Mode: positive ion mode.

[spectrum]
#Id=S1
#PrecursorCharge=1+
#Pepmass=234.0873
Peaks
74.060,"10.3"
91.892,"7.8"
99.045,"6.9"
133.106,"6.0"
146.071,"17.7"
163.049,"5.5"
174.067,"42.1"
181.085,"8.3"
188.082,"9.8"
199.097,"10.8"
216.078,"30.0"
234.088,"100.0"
Mass differences fit H2O to 216.078, CH2O2 to 188.082, C2H4O2 to 174.067. Fragments: 216.078 C11H10N3O2+, 174.067 C9H8N3O+, 146.071 C8H8N3+. Likely formula C11H11N3O3 ([M+H]+, ion C11H12N3O3+). Observed at 0.5 min.

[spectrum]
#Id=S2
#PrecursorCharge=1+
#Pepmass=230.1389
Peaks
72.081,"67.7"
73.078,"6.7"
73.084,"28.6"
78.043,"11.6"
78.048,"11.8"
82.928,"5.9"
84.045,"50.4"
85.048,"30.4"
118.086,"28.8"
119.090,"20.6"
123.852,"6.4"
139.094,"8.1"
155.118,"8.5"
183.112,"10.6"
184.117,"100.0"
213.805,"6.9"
Best ion formula, uncertain: C11H20NO4+. Some main peaks are unassigned, so the spectrum may be mixed. Observed at 0.9 min.

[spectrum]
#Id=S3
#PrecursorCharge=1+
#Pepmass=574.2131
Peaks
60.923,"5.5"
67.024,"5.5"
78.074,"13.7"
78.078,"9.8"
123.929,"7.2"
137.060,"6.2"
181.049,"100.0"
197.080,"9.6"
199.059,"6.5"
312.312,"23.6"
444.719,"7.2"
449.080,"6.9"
Likely formula C25H32O14 ([M+NH4]+, ion C25H36NO14+). Class: Tannins. A better scan would help confirm this. Observed at 2.5 min.

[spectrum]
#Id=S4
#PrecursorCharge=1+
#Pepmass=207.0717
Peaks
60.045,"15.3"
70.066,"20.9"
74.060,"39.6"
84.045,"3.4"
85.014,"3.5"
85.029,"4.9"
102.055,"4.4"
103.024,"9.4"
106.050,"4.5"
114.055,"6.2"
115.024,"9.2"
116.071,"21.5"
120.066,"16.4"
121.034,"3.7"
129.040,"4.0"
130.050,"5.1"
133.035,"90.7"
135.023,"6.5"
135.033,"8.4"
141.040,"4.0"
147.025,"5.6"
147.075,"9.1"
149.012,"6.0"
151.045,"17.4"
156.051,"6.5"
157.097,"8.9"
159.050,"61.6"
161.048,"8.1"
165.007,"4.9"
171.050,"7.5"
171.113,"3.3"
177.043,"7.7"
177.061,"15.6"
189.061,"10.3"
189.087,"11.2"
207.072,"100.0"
Mass differences fit H2O to 189.061, CH2O to 177.061. No confident formula. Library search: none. Observed at 0.3 min.

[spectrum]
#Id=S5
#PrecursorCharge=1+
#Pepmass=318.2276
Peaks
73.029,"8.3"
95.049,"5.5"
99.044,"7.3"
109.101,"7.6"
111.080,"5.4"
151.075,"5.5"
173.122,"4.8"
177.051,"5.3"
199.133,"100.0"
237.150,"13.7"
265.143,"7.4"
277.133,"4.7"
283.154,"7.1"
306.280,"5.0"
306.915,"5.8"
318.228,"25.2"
Best ion formula, uncertain: C16H32NO5+. This spectrum alone may not be enough to confirm it. Observed at 2.5 min.

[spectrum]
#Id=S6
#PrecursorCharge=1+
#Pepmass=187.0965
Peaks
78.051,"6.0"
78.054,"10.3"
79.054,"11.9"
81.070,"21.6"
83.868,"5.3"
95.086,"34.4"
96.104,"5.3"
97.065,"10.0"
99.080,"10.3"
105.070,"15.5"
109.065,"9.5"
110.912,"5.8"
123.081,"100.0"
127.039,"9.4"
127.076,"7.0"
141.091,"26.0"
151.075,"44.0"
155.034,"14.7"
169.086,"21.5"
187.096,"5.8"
Mass differences fit H2O to 169.086, 2 H2O to 151.075, CH2O2 to 141.091, CH2O2 + H2O to 123.081. Assigned ions: 151.075 C9H11O2+, 123.081 C8H11O+, 95.086 C7H11+. Likely formula C9H14O4 ([M+H]+, ion C9H15O4+). Observed at 1.3 min.

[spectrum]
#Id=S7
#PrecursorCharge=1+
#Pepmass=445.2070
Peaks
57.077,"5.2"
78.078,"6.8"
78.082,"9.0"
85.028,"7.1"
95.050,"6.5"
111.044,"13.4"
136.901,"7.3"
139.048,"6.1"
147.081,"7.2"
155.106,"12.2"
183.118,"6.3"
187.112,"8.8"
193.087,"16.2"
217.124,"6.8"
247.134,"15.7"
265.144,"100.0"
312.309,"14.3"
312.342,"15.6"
Mass differences fit C6H12O6 to 265.144. [M+H]+ of C21H32O10; probably dihydrophaseic acid 4-O-glucoside, CC(C=CC1(O)C2(C)COC1(C)CC(OC1OC(CO)C(O)C(O)C1O)C2)=CC(=O)O or a near isomer. Observed at 2.4 min.
Structure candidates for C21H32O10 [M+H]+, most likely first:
- dihydrophaseic acid 4-O-glucoside, CC(C=CC1(O)C2(C)COC1(C)CC(OC1OC(CO)C(O)C(O)C1O)C2)=CC(=O)O (0.77)
- other (0.23)

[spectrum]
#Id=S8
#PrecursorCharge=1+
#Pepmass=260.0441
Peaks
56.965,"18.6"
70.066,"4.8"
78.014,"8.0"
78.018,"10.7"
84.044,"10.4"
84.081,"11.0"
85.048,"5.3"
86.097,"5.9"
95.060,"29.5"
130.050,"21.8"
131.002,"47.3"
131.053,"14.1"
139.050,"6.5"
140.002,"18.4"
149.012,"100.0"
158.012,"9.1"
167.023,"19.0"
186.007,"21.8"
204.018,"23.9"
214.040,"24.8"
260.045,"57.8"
Mass differences fit CH2O2 to 214.040, C5H7NO3 to 131.002, C8H13NO5 to 56.965. By mass alone: 130.050 C5H8NO3+, 95.060 C5H7N2+, 84.081 C5H10N+, 84.044 C4H6NO+. No confident formula. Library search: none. Observed at 0.3 min.

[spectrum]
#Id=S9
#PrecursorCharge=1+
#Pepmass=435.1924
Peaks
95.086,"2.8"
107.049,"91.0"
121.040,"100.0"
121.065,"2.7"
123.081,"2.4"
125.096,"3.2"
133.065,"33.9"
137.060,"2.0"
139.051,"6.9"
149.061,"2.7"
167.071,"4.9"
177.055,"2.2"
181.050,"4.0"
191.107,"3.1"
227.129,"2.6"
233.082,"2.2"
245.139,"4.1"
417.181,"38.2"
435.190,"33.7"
Fragment formulas: 417.181 C25H25N2O4+, 167.071 C9H11O3+, 139.051 C6H7N2O2+, 133.065 C9H9O+, 121.040 C6H5N2O+, 107.049 C7H7O+. Best ion formula, uncertain: C25H27N2O5+. Observed at 3.4 min.

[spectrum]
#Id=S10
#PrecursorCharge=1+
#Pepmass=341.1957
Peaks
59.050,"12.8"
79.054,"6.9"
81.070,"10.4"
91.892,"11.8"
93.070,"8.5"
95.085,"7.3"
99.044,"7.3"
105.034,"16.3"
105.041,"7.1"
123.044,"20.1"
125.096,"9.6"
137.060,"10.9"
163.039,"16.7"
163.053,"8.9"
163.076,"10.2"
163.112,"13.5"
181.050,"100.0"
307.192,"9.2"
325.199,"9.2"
Likely formula C18H28O6 ([M+H]+, ion C18H29O6+). Class: Benzene and substituted derivatives. A better scan would help confirm this. Observed at 3.2 min.
Structure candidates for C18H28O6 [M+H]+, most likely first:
- COc1cc(C(=O)OCCCCCCCCCO)cc(OC)c1O (in silico) (0.14)
- other (0.86)

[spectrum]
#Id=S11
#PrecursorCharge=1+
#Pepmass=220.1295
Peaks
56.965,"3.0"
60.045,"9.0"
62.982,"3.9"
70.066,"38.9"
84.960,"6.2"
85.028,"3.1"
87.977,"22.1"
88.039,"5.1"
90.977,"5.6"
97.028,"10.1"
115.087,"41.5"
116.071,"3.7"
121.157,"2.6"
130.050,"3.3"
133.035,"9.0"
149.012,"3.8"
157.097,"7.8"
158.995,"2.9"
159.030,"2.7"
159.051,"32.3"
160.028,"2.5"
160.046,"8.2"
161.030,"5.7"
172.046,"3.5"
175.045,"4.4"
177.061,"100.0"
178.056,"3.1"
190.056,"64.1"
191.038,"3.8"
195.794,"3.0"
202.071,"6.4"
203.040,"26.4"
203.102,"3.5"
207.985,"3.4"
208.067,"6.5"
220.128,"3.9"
Ion formula C8H18N3O4+; adduct and structure open. A better scan would help confirm this. Some main peaks are unassigned, so the spectrum may be mixed. Observed at 0.2 min.

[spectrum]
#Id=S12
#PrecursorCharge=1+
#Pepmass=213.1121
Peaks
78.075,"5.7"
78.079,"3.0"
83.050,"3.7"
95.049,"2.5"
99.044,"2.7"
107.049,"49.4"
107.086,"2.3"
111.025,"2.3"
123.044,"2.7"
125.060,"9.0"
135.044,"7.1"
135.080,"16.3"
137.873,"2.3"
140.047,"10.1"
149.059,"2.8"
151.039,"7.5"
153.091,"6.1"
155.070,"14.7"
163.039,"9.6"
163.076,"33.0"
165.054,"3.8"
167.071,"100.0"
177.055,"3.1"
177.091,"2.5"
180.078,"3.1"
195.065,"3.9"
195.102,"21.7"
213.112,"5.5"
Mass differences fit H2O to 195.102, C2H6O to 167.071. [M+H]+ of C11H16O4; best candidate, uncertain: 4-(3-hydroxypropyl)-2,6-dimethoxyphenol, COc1cc(CCCO)cc(OC)c1O. Class: Phenols. Observed at 2.0 min.
Structure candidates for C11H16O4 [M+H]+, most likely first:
- 4-(3-hydroxypropyl)-2,6-dimethoxyphenol, COc1cc(CCCO)cc(OC)c1O (0.64)
- other (0.36)

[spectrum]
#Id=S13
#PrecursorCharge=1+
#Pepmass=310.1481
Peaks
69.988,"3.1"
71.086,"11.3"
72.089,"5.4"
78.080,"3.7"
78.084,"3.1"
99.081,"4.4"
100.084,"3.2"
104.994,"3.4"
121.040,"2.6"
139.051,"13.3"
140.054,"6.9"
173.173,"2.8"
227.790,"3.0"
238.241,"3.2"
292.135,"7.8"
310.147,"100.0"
Ion formula C15H21N2O5+; adduct and structure open. What was isolated is the M+1 isotope of that ion. Observed at 2.9 min.

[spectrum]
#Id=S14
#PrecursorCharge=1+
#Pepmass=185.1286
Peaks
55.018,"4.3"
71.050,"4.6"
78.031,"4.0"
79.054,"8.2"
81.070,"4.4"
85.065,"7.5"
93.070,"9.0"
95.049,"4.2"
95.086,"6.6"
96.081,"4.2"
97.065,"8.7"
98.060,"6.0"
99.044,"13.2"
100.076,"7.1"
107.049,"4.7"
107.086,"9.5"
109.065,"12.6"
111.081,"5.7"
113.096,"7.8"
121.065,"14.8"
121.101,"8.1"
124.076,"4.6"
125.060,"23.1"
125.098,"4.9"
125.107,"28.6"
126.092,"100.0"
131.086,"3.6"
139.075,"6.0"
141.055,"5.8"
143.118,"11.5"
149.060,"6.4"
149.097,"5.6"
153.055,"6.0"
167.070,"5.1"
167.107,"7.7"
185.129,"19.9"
Mass differences fit C2H2O to 143.118, C2H4O2 to 125.107. Likely formula C9H16N2O2 ([M+H]+, ion C9H17N2O2+). Observed at 0.6 min.
Structure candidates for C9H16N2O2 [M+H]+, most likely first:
- N-[3-(2-oxopyrrolidin-1-yl)propyl]acetamide, CC(=O)NCCCN1CCCC1=O (0.41)
- other (0.59)

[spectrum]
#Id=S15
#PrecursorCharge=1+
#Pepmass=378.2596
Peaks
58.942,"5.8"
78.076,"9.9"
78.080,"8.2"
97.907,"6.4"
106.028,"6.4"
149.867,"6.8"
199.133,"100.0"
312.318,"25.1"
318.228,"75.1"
Tentative formulas, best first: C17H36N3O6+ 0.08. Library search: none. Observed at 2.0 min.

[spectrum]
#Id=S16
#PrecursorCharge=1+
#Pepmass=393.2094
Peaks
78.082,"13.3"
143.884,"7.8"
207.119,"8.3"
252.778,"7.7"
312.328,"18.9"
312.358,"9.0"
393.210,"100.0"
Ion formula C16H34NaO9+; adduct and structure open. This ion alone may not settle the call. Observed at 2.3 min.

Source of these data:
Species: Homo sapiens
MS platform: Q Exactive
Material: skin swab
Project: Pharm vs Control Skin study
Repository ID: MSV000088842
